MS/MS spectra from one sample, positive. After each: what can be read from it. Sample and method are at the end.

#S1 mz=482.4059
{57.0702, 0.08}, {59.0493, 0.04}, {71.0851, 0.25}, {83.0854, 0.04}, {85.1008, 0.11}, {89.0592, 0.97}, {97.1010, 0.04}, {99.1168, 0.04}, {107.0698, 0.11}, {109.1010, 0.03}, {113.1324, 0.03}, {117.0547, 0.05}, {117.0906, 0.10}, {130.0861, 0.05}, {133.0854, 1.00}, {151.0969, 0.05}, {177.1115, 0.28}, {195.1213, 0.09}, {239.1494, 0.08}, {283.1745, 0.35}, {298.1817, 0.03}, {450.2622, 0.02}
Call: Assigned ions: 283.1745 C12H27O7+, 195.1213 C8H19O5+, 117.0906 C6H13O2+, 107.0698 C4H11O3+, 85.1008 C6H13+, 71.0851 C5H11+. Ion C25H56NO7+, likely [M+NH4]+ of C25H52O7; structure open. Class: Organooxygen compounds. Estimated probability 0.86. Elutes at 10.3 min.
Chance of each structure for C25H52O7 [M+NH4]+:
- 0.27 CCCCCCCCCCCCCOCCOCCOCCOCCOCCOCCO
- 0.08 CCCCCCCCCCCC(C)OCCOCCOCCOCCOCCOCCO (in silico)
- 0.65 something else

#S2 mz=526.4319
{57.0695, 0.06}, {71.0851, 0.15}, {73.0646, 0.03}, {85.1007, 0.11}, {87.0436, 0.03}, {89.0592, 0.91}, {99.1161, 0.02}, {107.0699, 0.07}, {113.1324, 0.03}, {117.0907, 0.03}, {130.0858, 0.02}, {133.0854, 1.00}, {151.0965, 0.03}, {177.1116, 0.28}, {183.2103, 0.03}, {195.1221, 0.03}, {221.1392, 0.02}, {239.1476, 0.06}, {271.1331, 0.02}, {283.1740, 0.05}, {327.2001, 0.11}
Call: Tentatively CCCCCCCCCCCCCOCCOCCOCCOCCOCCOCCOCCO or a related isomer (C27H56O8, [M+NH4]+). Estimated probability 0.52. Elutes at 10.4 min.
Chance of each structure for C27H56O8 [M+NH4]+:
- 0.40 CCCCCCCCCCCCCOCCOCCOCCOCCOCCOCCOCCO
- 0.04 CC(C)CCCCCCCCCCOCCOCCOCCOCCOCCOCCOCCO
- 0.56 something else

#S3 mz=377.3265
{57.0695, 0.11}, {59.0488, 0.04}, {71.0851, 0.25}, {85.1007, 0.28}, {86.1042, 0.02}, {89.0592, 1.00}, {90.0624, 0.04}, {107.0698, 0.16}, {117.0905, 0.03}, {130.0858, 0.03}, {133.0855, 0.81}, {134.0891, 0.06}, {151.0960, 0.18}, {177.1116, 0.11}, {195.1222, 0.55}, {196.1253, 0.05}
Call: Fragments: 195.1222 C8H19O5+, 151.0960 C6H15O4+, 107.0698 C4H11O3+, 85.1007 C6H13+, 71.0851 C5H11+, 57.0695 C4H9+. Tentatively 2-[2-[2-(2-tridecoxyethoxy)ethoxy]ethoxy]ethanol, CCCCCCCCCCCCCOCCOCCOCCOCCO or a related isomer (C21H44O5, [M+H]+). Estimated probability 0.58. Elutes at 10.4 min.
Chance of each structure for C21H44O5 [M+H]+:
- 0.58 2-[2-[2-(2-tridecoxyethoxy)ethoxy]ethoxy]ethanol, CCCCCCCCCCCCCOCCOCCOCCOCCO
- 0.42 something else

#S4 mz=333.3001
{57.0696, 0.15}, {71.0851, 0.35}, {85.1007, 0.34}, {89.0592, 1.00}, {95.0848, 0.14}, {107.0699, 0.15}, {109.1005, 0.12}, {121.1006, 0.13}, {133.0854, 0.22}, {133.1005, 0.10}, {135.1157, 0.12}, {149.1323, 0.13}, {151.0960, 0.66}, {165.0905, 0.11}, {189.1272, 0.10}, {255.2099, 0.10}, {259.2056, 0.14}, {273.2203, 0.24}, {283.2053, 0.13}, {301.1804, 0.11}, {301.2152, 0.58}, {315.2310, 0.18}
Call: Fragment formulas: 151.0960 C6H15O4+, 85.1007 C6H13+, 71.0851 C5H11+, 57.0696 C4H9+. Tentatively 2-[2-(2-tridecoxyethoxy)ethoxy]ethanol, CCCCCCCCCCCCCOCCOCCOCCO or a related isomer (C19H40O4, [M+H]+). Estimated probability 0.63. Elutes at 10.4 min.
Chance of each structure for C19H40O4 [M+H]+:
- 0.63 2-[2-(2-tridecoxyethoxy)ethoxy]ethanol, CCCCCCCCCCCCCOCCOCCOCCO
- 0.04 2-[2-[2-(11-methyldodecoxy)ethoxy]ethoxy]ethanol, CC(C)CCCCCCCCCCOCCOCCOCCO
- 0.33 something else

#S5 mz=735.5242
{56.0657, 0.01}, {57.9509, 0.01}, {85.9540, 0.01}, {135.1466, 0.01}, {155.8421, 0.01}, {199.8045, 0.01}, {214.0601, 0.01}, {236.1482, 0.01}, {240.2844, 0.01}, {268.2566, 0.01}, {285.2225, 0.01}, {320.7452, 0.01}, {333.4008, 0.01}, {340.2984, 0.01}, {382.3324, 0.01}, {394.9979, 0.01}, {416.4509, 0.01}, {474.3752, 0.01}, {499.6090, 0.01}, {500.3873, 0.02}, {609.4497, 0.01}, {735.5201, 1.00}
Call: Ion formula probably C37H76NaO12+. This ion alone may not settle the call. Elutes at 10.5 min.

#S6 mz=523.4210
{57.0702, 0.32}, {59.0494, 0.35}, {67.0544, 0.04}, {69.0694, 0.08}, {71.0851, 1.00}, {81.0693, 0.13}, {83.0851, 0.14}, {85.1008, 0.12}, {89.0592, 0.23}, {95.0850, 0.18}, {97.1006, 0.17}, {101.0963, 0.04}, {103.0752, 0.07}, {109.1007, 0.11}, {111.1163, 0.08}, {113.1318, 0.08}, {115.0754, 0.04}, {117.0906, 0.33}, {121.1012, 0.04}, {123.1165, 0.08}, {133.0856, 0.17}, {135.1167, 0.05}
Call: Fragments: 117.0906 C6H13O2+, 71.0851 C5H11+, 59.0494 C3H7O+. Ion formula probably C28H59O8+. Estimated probability 0.73. Elutes at 10.5 min.

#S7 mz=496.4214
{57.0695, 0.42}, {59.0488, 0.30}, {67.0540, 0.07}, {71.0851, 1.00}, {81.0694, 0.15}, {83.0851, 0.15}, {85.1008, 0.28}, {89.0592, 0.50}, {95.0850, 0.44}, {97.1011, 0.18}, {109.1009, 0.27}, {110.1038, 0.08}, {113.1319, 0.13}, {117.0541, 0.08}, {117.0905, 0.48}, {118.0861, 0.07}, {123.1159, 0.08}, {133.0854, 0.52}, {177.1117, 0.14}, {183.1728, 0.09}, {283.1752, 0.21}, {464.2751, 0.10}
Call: Ion C26H58NO7+, likely [M+NH4]+ of C26H54O7; structure open. A better scan would help confirm this. Estimated probability 0.85. Elutes at 10.6 min.
Chance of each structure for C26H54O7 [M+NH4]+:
- 0.28 3,6,9,12,15,18-Hexaoxadotriacontan-1-ol, CCCCCCCCCCCCCCOCCOCCOCCOCCOCCOCCO
- 0.05 CCCCCCCCCCCCC(C)OCCOCCOCCOCCOCCOCCO (in silico)
- 0.67 something else

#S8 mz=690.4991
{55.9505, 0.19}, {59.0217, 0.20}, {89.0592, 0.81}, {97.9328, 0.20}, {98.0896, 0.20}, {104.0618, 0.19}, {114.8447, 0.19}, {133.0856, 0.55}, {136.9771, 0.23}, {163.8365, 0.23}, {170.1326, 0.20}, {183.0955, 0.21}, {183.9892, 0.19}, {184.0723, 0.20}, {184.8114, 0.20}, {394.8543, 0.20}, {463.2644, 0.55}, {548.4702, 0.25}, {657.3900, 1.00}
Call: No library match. Formula: undetermined. Fragments with one fitting formula: 133.0856 C6H13O3+, 89.0592 C4H9O2+. Elutes at 10.6 min.

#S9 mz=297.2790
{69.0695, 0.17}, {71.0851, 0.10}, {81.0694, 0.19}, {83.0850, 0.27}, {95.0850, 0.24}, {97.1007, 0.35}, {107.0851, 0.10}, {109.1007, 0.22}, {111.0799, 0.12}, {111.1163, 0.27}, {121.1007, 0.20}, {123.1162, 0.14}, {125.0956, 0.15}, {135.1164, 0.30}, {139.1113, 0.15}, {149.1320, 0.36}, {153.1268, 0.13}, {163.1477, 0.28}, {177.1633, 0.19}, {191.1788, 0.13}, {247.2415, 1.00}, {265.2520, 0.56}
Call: Fragments: 265.2520 C18H33O+, 247.2415 C18H31+, 149.1320 C11H17+, 97.1007 C7H13+. Ion C19H37O2+, likely [M+H]+ of C19H36O2; structure open. Class: Fatty Acyls. Estimated probability 0.84. Elutes at 10.6 min.

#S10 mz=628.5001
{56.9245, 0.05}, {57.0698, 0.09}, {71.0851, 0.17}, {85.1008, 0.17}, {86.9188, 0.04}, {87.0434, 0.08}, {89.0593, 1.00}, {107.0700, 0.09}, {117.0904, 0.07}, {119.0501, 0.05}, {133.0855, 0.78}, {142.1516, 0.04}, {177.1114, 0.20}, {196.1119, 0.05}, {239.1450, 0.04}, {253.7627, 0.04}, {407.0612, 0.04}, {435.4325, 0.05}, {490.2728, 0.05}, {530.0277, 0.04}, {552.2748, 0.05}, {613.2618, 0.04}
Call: Assigned ions: 133.0855 C6H13O3+, 89.0593 C4H9O2+. Ion C32H70NO10+, likely [M+NH4]+ of C32H66O10; structure open. Estimated probability 0.94. Elutes at 10.6 min.
Chance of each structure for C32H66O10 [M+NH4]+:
- 0.30 CCCCCCCCCCCCCCOCCOCCOCCOCCOCCOCCOCCOCCOCCO
- 0.70 something else

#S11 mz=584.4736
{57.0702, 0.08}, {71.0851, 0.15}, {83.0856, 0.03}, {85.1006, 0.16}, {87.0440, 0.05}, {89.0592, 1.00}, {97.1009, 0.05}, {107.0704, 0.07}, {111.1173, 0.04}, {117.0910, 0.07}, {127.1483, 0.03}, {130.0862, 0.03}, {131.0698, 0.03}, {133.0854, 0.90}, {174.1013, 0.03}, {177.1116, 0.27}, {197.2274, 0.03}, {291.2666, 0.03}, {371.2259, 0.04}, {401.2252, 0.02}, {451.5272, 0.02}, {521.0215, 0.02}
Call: Fragment formulas: 177.1116 C8H17O4+, 133.0854 C6H13O3+, 89.0592 C4H9O2+, 85.1006 C6H13+. Tentatively CCCCCCCCCCCCCCOCCOCCOCCOCCOCCOCCOCCOCCO or a related isomer (C30H62O9, [M+NH4]+). Estimated probability 0.52. Elutes at 10.7 min.
Chance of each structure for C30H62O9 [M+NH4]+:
- 0.46 CCCCCCCCCCCCCCOCCOCCOCCOCCOCCOCCOCCOCCO
- 0.54 something else

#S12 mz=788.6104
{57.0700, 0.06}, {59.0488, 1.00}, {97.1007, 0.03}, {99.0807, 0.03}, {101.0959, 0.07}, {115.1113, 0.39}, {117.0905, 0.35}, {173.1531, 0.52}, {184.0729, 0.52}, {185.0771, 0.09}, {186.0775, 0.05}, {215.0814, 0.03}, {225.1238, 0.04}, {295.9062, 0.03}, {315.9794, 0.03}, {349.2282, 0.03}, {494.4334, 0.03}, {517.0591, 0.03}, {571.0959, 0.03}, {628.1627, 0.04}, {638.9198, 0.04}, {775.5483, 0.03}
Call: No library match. Formula: undetermined. Fragments with one fitting formula: 173.1531 C10H21O2+, 115.1113 C7H15O+, 59.0488 C3H7O+. Elutes at 10.7 min.

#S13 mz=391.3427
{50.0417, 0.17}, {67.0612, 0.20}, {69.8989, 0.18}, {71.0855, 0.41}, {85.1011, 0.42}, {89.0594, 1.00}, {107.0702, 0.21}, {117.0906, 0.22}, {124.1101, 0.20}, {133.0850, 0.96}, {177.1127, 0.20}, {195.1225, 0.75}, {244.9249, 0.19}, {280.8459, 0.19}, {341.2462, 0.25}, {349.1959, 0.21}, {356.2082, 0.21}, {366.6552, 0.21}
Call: Assigned ions: 195.1225 C8H19O5+, 117.0906 C6H13O2+, 107.0702 C4H11O3+, 85.1011 C6H13+, 71.0855 C5H11+. Ion C22H47O5+, likely [M+H]+ of C22H46O5; structure open. Estimated probability 0.81. Elutes at 10.7 min.
Chance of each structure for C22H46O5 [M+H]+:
- 0.48 2-[2-[2-(2-tetradecoxyethoxy)ethoxy]ethoxy]ethanol, CCCCCCCCCCCCCCOCCOCCOCCOCCO
- 0.52 something else

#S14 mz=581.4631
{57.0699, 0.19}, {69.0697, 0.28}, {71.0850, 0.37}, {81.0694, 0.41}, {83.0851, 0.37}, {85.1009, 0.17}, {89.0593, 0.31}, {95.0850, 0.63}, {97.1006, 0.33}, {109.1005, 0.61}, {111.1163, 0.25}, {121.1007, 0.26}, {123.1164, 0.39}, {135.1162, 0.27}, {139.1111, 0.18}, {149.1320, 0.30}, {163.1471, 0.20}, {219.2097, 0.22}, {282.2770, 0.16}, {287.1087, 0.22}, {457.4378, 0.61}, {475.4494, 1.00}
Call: The ion is C31H65O9+. This ion alone may not settle the call. Estimated probability 0.96. Elutes at 10.8 min.

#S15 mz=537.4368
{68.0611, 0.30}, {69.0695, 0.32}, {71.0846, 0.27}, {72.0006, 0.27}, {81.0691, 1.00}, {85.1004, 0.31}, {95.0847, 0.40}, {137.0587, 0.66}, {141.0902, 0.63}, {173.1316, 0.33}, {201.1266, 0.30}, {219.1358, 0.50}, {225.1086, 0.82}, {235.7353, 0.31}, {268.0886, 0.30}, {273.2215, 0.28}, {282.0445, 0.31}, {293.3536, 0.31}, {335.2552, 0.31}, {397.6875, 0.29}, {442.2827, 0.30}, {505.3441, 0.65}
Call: Ion formula probably C29H61O8+. A better scan would help confirm this. Elutes at 10.8 min.

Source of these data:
Source given for the study: environmental samples
Acquired on: LTQ Orbitrap Elite
Study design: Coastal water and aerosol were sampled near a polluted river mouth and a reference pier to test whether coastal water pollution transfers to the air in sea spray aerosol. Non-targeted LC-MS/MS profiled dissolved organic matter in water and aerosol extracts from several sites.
This injection: setting: river water (Tijuana River); method: LC-MS/MS positive mode, LTQ Orbitrap Elite; site: Tijuana River; material: seawater or river water; latitude and longitude as deposited: 32.55 N, 117.08 W; extract: PPL solid-phase extraction
Study: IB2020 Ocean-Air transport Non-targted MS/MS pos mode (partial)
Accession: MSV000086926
